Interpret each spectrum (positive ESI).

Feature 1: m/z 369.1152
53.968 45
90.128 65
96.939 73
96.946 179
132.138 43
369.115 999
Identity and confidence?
The ion is C15H22NaO9+. Another ion of the same compound would help confirm this.

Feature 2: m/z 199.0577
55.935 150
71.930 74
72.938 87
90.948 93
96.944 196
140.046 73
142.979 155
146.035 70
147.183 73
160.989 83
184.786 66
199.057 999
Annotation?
The ion is C7H12NaO5+. Another ion of the same compound would help confirm this.

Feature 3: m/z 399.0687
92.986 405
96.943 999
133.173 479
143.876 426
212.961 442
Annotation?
Reads as inorganic or metal-containing ion. (p = 0.65).

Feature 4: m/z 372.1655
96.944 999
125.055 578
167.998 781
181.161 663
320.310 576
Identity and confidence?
The ion is C17H26NO8+. Another ion of the same compound would help confirm this. Much of the strong signal is not assigned to this ion.

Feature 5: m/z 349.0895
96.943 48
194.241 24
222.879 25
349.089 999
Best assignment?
Ion formula probably C15H18NaO8+.

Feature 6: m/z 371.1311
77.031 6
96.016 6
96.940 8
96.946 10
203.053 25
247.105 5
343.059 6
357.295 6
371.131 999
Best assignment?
The ion is C15H24NaO9+. Another ion of the same compound would help confirm this.

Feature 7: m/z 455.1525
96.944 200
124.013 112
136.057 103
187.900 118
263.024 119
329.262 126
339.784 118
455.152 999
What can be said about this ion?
The ion is C19H28NaO11+. Another ion of the same compound would help confirm this.

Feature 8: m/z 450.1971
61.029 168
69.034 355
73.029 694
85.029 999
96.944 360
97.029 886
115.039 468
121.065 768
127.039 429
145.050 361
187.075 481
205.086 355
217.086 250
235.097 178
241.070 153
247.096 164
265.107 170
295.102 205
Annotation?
[M+NH4]+ of C19H28O11; a weak lead is OCC1OC(OCCc2ccc(O)cc2)C(OC2OCC(O)C(O)C2O)C(O)C1O or something close to it. Class: Organooxygen compounds. (p = 0.52).
Ranked candidates for C19H28O11 [M+NH4]+: OCC1OC(OCCc2ccc(O)cc2)C(OC2OCC(O)C(O)C2O)C(O)C1O (29%); OCCc1ccc(OC2OC(COC3OCC(O)C(O)C3O)C(O)C(O)C2O)cc1 (9%); Oc1ccc(CCOC2OC(COC3OCC(O)C(O)C3O)C(O)C(O)C2O)cc1 (8%); Darendoside A, OCC1OC(OCCc2ccc(O)cc2)C(OC2OCC(O)(CO)C2O)C(O)C1O (3%); not listed (51%)

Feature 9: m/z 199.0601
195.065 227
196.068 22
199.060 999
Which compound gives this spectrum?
The ion is C9H11O5+. A better scan would help confirm this.

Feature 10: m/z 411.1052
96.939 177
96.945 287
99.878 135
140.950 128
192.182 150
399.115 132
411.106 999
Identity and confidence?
The ion is C17H24KO9+. Another ion of the same compound would help confirm this. Much of the strong signal is not assigned to this ion.

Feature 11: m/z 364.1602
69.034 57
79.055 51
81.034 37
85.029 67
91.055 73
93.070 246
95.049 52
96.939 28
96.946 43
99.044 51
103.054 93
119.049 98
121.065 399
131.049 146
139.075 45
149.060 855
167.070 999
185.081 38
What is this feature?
[M+NH4]+ of C15H22O9; probably aucubin, OCC1=CC(O)C2C=COC(OC3OC(CO)C(O)C(O)C3O)C12 or a near isomer. Class: Prenol lipids. (p = 0.71).
Ranked candidates for C15H22O9 [M+NH4]+: aucubin, OCC1=CC(O)C2C=COC(OC3OC(CO)C(O)C(O)C3O)C12 (71%); CC12OC1CC1(O)C=COC(OC3OC(CO)C(O)C(O)C3O)C12 (4%); OCC1=CC(O)C2C=COC(OC3C(O)OC(CO)C(O)C3O)C12 (3%); not listed (22%)

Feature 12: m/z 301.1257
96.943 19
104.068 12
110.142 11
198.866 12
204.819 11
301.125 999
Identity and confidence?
The ion is C12H22NaO7+. Another ion of the same compound would help confirm this.

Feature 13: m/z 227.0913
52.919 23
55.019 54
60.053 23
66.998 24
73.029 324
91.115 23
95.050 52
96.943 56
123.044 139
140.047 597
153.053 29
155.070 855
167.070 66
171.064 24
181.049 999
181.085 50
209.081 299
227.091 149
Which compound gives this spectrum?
Precursor loses H2O to 209.081, C2H6O to 181.049. Likely COc1cc(C(=O)CCO)cc(OC)c1O (C11H14O5, [M+H]+). Class: Organooxygen compounds. (p = 0.73).
Ranked candidates for C11H14O5 [M+H]+: COc1cc(C(=O)CCO)cc(OC)c1O (73%); not listed (27%)

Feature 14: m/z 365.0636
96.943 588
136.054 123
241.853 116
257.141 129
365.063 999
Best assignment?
The ion is C15H18KO8+. Another ion of the same compound would help confirm this.

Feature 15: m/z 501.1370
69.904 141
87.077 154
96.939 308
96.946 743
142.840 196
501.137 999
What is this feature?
The ion is C20H30KO12+. Another ion of the same compound would help confirm this. Much of the strong signal is not assigned to this ion.

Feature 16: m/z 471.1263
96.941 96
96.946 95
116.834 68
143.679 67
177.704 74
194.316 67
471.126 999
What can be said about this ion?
The ion is C19H28KO11+. Another ion of the same compound would help confirm this.

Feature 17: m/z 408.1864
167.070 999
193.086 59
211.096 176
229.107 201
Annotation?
[M+NH4]+ of C17H26O10; a weak lead is COc1cc(CC(O)CO)cc(OC)c1OC1OC(CO)C(O)C(O)C1O or something close to it. (p = 0.53).
Ranked candidates for C17H26O10 [M+NH4]+: COc1cc(CC(O)CO)cc(OC)c1OC1OC(CO)C(O)C(O)C1O (53%); Todatriol glucoside, COc1cc(CC(O)COC2OC(CO)C(O)C(O)C2O)cc(O)c1OC (10%); COc1cc(CC(O)COC2OC(CO)C(O)C(O)C2O)cc(OC)c1O (6%); not listed (31%)

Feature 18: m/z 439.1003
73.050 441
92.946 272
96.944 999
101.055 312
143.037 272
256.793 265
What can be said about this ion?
The ion is C18H24KO10+. Another ion of the same compound would help confirm this. Much of the strong signal is not assigned to this ion.

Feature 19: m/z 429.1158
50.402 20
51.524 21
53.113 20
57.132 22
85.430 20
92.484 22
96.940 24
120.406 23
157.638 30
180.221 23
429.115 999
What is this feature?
The ion is C17H26KO10+. Another ion of the same compound would help confirm this.

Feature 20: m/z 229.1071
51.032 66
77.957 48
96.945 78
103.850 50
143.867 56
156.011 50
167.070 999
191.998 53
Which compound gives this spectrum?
Likely formula C11H16O5 ([M+H]+, ion C11H17O5+). (p = 0.72).
Ranked candidates for C11H16O5 [M+H]+: 3-(4-hydroxy-3,5-dimethoxyphenyl)propane-1,2-diol, COc1cc(CC(O)CO)cc(OC)c1O (17%); chlamydospordiol, COc1cc(=O)oc(C(C)C(C)O)c1CO (14%); COCOCC12OC(C)(C)OC1C=CC2=O (8%); not listed (61%)

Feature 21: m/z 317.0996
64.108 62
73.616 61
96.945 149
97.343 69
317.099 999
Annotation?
The ion is C12H22KO7+. Another ion of the same compound would help confirm this.

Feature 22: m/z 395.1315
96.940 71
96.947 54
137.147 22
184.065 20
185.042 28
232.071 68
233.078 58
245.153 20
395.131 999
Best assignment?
Precursor loses C6H10O5 to 233.078. The ion is C17H24NaO9+. (p = 1.00).

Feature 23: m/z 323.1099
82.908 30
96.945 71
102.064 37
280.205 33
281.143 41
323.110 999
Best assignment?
The ion is C14H20NaO7+. Another ion of the same compound would help confirm this.

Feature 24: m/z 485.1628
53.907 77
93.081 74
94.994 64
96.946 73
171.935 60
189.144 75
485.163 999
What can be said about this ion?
The ion is C20H30NaO12+. Another ion of the same compound would help confirm this.

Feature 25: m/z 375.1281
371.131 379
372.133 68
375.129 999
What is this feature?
The ion is C16H23O10+. A better scan would help confirm this.
